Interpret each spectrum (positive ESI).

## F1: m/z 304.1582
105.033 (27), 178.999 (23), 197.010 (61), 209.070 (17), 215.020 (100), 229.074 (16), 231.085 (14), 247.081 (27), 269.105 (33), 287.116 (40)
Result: Probably not a sample metabolite as such: calcium adduct ion, CaC16H26NO2+. tR 281 s.

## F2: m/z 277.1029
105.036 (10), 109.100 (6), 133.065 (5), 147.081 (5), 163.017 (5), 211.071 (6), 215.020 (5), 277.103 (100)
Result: Best ion formula, uncertain: C13H18NaO5+. A better scan would help confirm this. tR 235 s.

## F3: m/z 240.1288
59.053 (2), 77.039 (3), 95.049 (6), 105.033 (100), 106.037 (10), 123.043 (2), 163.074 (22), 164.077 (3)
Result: Best ion formula, uncertain: C13H19O4+. The selected precursor is its M+1 isotope peak. tR 278 s.

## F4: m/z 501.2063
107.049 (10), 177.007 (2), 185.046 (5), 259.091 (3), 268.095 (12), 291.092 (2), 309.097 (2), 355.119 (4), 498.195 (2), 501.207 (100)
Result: Likely formula C25H34O9 ([M+Na]+, ion C25H34NaO9+). tR 216 s.
Peaks:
501.207 C25H34NaO9+ precursor
355.119 C18H20NaO6+
185.046 C8H9O5+
107.049 C7H7O+
Candidates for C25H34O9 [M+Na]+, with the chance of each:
OCC1OC(OC(CCc2ccc(O)cc2)CC(O)CCc2ccc(O)cc2)C(O)C(O)C1O, p=0.51
other, p=0.49

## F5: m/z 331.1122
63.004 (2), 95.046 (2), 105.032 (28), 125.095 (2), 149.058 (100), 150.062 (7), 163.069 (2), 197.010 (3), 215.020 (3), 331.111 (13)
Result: Likely formula C16H20O6 ([M+Na]+, ion C16H20NaO6+). tR 286 s.
Candidates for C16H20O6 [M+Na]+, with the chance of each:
2-[2-(2-prop-2-enoyloxyethoxy)ethoxy]ethyl benzoate, C=CC(=O)OCCOCCOCCOC(=O)c1ccccc1, p=0.09
CCOC(=O)CC1(C2(c3ccccc3)OCCO2)OCCO1, p=0.08
other, p=0.83

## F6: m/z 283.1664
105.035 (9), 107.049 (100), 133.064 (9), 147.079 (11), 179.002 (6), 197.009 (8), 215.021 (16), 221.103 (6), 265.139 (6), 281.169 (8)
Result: Best ion formula, uncertain: C19H23O2+. A better scan would help confirm this. tR 252 s.
Peaks:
147.079 C10H11O+
133.064 C9H9O+
107.049 C7H7O+
105.035 C7H5O+

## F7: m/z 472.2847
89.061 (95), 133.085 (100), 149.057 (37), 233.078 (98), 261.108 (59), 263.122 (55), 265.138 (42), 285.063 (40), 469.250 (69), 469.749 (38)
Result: Fragments with one fitting formula: 89.061 C4H9O2+. tR 232 s.

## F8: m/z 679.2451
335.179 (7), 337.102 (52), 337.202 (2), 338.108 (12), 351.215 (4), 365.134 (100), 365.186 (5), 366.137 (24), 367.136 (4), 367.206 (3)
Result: Best ion formula, uncertain: C34H40NaO13+. Another ion of the same compound would help confirm this. tR 257 s.

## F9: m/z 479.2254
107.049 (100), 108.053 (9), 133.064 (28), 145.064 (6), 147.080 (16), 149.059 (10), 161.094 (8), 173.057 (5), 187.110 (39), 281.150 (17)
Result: [M+H]+ of C25H34O9; a weak lead is OCC1OC(OC(CCc2ccc(O)cc2)CC(O)CCc2ccc(O)cc2)C(O)C(O)C1O or something close to it. tR 218 s.
Peaks:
187.110 C13H15O+
149.059 C9H9O2+
147.080 C10H11O+
145.064 C10H9O+
133.064 C9H9O+
107.049 C7H7O+
Candidates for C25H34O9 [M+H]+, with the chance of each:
OCC1OC(OC(CCc2ccc(O)cc2)CC(O)CCc2ccc(O)cc2)C(O)C(O)C1O, p=0.24
other, p=0.76

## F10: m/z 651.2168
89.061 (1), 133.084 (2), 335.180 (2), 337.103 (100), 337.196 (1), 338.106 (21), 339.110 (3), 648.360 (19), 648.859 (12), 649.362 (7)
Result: Best ion formula, uncertain: C36H36NaO10+. tR 249 s.

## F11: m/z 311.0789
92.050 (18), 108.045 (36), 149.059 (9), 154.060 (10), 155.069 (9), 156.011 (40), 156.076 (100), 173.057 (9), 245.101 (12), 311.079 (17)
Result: [M+H]+ of C12H14N4O4S, probably Sulfadimethoxine, COc1cc(NS(=O)(=O)c2ccc(N)cc2)nc(OC)n1. Likely class: Benzene and substituted derivatives. A better scan would help confirm this. tR 232 s.
Peaks:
311.079 C12H15N4O4S+ precursor
245.101 C12H13N4O2+ loss of H2O2S
173.057 C6H9N2O4+
156.076 C6H10N3O2+ (*Nc1cc(OC)nc(OC)n1)
156.011 C6H6NO2S+ (*S(=O)(=O)c1ccc(N)cc1)
154.060 C6H8N3O2+ (*Nc1cc(OC)nc(OC)n1)
108.045 C6H6NO+
92.050 C6H6N+ (*c1ccc(N)cc1)
Candidates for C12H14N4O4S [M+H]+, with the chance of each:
Sulfadimethoxine, COc1cc(NS(=O)(=O)c2ccc(N)cc2)nc(OC)n1, p=0.73
sulphamoprine, COc1cc(OC)nc(NS(=O)(=O)c2ccc(N)cc2)n1, p=0.08
Sulfadoxine, COc1ncnc(NS(=O)(=O)c2ccc(N)cc2)c1OC, p=0.05
other, p=0.14

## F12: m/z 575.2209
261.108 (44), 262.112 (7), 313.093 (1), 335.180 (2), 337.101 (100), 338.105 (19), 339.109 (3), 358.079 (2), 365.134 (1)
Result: Best ion formula, uncertain: C31H36NaO9+. tR 270 s.
Peaks:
337.101 C18H18NaO5+
261.108 C13H18NaO4+

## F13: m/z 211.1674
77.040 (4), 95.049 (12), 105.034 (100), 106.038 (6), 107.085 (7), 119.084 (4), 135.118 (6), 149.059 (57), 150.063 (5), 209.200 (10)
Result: Best ion formula, uncertain: C13H23O2+. A better scan would help confirm this. tR 263 s.

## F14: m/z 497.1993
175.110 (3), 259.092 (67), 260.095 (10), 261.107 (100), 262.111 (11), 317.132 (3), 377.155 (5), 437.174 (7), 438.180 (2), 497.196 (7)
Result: Ion formula C22H34NaO11+; adduct and structure open. A better scan would help confirm this. Some main peaks are unassigned, so the spectrum may be mixed. tR 286 s.

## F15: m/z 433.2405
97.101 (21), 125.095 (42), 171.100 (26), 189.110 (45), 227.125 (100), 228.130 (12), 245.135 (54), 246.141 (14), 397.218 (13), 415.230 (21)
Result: Best ion formula, uncertain: C21H37O9+. A better scan would help confirm this. Some main peaks are unassigned, so the spectrum may be mixed. tR 291 s.

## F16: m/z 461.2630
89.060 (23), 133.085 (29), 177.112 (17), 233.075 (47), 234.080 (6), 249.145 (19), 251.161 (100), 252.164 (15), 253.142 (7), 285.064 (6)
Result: Fragments with one fitting formula: 89.060 C4H9O2+. Formula candidates: C25H37N2O6+ 0.09. tR 229 s.

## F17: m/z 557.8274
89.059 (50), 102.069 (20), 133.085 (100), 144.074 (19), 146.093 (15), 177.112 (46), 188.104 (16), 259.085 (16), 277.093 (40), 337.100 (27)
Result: Fragments with one fitting formula: 89.059 C4H9O2+. tR 241 s.

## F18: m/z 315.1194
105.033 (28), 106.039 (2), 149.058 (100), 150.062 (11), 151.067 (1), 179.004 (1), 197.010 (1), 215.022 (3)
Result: [M+H]+ of C18H18O5, probably Diethylene glycol dibenzoate, O=C(OCCOCCOC(=O)c1ccccc1)c1ccccc1. A better scan would help confirm this. tR 270 s.
Peaks:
149.058 C9H9O2+ (*CCOC(=O)c1ccccc1)
105.033 C7H5O+ benzoyl
Candidates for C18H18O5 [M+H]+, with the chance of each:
Diethylene glycol dibenzoate, O=C(OCCOCCOC(=O)c1ccccc1)c1ccccc1, p=0.70
other, p=0.30

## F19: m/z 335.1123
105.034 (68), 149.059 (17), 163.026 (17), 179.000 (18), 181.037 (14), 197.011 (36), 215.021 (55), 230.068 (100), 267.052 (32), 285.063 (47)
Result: Reads as metal adduct ion. tR 224 s.

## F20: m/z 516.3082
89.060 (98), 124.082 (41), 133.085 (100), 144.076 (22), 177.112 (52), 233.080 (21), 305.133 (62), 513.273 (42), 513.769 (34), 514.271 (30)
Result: Fragments with one fitting formula: 89.060 C4H9O2+. tR 237 s.

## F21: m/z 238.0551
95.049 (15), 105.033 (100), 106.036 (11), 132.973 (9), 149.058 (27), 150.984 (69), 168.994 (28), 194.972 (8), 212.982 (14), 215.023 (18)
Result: Probably not a sample metabolite as such: iron adduct ion, FeC7H20NO2S+. tR 225 s.

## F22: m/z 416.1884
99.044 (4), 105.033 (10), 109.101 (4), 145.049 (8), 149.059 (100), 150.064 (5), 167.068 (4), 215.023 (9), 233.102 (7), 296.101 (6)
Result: Best ion formula, uncertain: C19H30NO9+. A better scan would help confirm this. tR 269 s.
Peaks:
296.101 C10H18NO9+
233.102 C10H17O6+
149.059 C9H9O2+
145.049 C6H9O4+
109.101 C8H13+
105.033 C7H5O+
99.044 C5H7O2+
Candidates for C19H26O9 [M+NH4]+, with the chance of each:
O=C(O)CCC(=O)OCCOCCOCCOCCOC(=O)c1ccccc1 (in silico), p=0.12
other, p=0.88

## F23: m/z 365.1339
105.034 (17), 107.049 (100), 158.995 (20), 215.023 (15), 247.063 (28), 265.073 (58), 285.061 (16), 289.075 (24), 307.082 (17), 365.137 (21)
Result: Best ion formula, uncertain: C20H22NaO5+. A better scan would help confirm this. tR 221 s.

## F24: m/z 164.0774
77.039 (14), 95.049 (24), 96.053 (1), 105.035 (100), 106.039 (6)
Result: Ion formula C10H11O2+; adduct and structure open. The selected precursor is its M+1 isotope peak. tR 271 s.

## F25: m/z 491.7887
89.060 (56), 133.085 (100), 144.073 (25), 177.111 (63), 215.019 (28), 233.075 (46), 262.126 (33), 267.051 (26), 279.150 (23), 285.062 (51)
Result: Fragments with one fitting formula: 89.060 C4H9O2+. tR 232 s.

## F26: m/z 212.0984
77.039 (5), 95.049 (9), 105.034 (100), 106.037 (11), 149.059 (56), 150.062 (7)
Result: Tentatively 2-(2-Hydroxyethoxy)ethyl benzoate, O=C(OCCOCCO)c1ccccc1 (C11H14O4, [M+H]+). Likely class: Benzene and substituted derivatives. The selected precursor is its M+1 isotope peak. tR 222 s.

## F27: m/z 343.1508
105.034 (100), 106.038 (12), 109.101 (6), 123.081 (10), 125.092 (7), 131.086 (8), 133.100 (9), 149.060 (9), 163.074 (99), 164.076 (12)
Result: [M+H]+ of C20H22O5; a weak lead is Di(propylene glycol) dibenzoate, CC(COCC(C)OC(=O)c1ccccc1)OC(=O)c1ccccc1 or something close to it. A better scan would help confirm this. tR 258 s.
Peaks:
163.074 C10H11O2+
149.060 C9H9O2+
133.100 C10H13+
131.086 C10H11+
123.081 C8H11O+
109.101 C8H13+
105.034 C7H5O+
Candidates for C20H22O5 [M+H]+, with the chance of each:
Di(propylene glycol) dibenzoate, CC(COCC(C)OC(=O)c1ccccc1)OC(=O)c1ccccc1, p=0.29
3-(3-benzoyloxypropoxy)propyl benzoate, O=C(OCCCOCCCOC(=O)c1ccccc1)c1ccccc1, p=0.14
2-(2-benzoyloxypropoxy)propyl benzoate, CC(COC(=O)c1ccccc1)OCC(C)OC(=O)c1ccccc1, p=0.11
2-(1-benzoyloxypropan-2-yloxy)propyl benzoate, CC(COC(=O)c1ccccc1)OC(C)COC(=O)c1ccccc1, p=0.05
other, p=0.41

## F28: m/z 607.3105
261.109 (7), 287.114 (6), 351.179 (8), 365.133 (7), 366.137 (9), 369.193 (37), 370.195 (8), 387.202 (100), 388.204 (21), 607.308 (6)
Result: Best ion formula, uncertain: C33H43N4O7+. A better scan would help confirm this. tR 280 s.
Peaks:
387.202 C20H27N4O4+
366.137 C21H20NO5+
365.133 C17H21N2O7+
261.109 C10H17N2O6+

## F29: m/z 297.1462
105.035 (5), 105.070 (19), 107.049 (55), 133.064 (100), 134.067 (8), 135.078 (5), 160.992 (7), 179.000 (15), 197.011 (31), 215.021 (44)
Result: Likely formula C19H20O3 ([M+H]+, ion C19H21O3+). A better scan would help confirm this. tR 220 s.
Peaks:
133.064 C9H9O+
107.049 C7H7O+
105.070 C8H9+
105.035 C7H5O+
Candidates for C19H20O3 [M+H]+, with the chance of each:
acerogenin C, O=C1CCCCc2ccc(O)c(c2)Oc2ccc(cc2)CC1, p=0.07
Acerogenin L, O=C1CCCCc2ccc(cc2)Oc2cc(ccc2O)CC1, p=0.06
other, p=0.87

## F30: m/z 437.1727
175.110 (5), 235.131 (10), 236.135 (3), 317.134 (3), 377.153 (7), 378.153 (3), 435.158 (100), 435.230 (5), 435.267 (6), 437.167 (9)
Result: Likely formula C20H30O9 ([M+Na]+, ion C20H30NaO9+). tR 286 s.

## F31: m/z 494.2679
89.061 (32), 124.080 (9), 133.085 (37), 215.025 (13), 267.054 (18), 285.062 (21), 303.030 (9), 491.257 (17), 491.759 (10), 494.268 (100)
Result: Fragments with one fitting formula: 89.061 C4H9O2+. tR 234 s.

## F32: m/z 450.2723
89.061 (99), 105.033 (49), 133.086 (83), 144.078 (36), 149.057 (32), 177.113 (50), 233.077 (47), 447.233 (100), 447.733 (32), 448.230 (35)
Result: Fragments with one fitting formula: 89.061 C4H9O2+. tR 228 s.

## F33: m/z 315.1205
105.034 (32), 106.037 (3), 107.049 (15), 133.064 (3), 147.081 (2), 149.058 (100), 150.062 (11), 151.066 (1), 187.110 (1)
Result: [M+H]+ of C18H18O5, probably Diethylene glycol dibenzoate, O=C(OCCOCCOC(=O)c1ccccc1)c1ccccc1. A better scan would help confirm this. tR 238 s.
Peaks:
149.058 C9H9O2+ (*CCOC(=O)c1ccccc1)
107.049 C7H7O+ (*C(=O)c1ccccc1)
105.034 C7H5O+ benzoyl
Candidates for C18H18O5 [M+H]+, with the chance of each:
Diethylene glycol dibenzoate, O=C(OCCOCCOC(=O)c1ccccc1)c1ccccc1, p=0.79
other, p=0.21

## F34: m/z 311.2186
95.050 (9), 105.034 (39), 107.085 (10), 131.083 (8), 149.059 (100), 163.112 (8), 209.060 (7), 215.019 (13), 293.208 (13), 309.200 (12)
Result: Best ion formula, uncertain: C18H31O4+. A better scan would help confirm this. tR 296 s.
Peaks:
163.112 C11H15O+
149.059 C9H9O2+
107.085 C8H11+
105.034 C7H5O+
95.050 C6H7O+

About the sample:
Source: Homo sapiens
Instrument: maXis
Preparation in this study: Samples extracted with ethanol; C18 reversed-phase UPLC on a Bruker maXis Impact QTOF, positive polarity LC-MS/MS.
Clinical group: healthy late preterm infant
Material: skin swab
Method: C18 RP-UPLC maXis Impact positive mode
